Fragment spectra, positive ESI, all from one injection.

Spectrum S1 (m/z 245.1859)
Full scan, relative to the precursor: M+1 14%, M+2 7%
69.0697 8 C5H9+
70.0651 21 C4H8N+
84.0811 5 C5H10N+
86.0964 100 C5H12N+
98.0606 5 C5H8NO+
100.0757 4 C5H10NO+
120.0802 4 C8H10N+
193.1703 4
Call: [M+H]+ of C12H24N2O3; a weak lead is H-Leu-Ile-OH, CCC(C)C(NC(=O)C(N)CC(C)C)C(=O)O or something close to it. Class: Carboxylic acids and derivatives. (p = 0.57). Eluted at 15.1 min. CE 50.

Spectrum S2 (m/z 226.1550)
70.0652 71 C4H8N+
84.0809 26 C5H10N+
94.9594 14
125.0709 61 C6H9N2O+
149.1592 16
154.0730 21 C7H10N2O2+•
209.1285 100 C11H17N2O2+ (NH3 lost)
220.1072 16
Call: Likely formula C11H19N3O2 ([M+H]+, ion C11H20N3O2+). Class: Carboxylic acids and derivatives. (p = 0.81) The spectrum may be mixed. Eluted at 15.1 min. CE 50.
Structure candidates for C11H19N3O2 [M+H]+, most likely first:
- NCCCCC1NC(=O)C2CCCN2C1=O: 0.30
- none of these: 0.70

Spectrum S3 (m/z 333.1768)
58.0652 28 C3H8N+
84.0807 100 C5H10N+
91.0541 74 C7H7+
92.0577 29
Call: Likely formula C13H24N4O6 ([M+H]+, ion C13H25N4O6+). This scan alone may not settle the call. (p = 0.79) The spectrum may be mixed. Eluted at 15.1 min. CE 50.

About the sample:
Acquired on: Thermo Orbitrap Exploris 240
Run type: pooled QC
This injection: material: Bacterial cells
Dataset: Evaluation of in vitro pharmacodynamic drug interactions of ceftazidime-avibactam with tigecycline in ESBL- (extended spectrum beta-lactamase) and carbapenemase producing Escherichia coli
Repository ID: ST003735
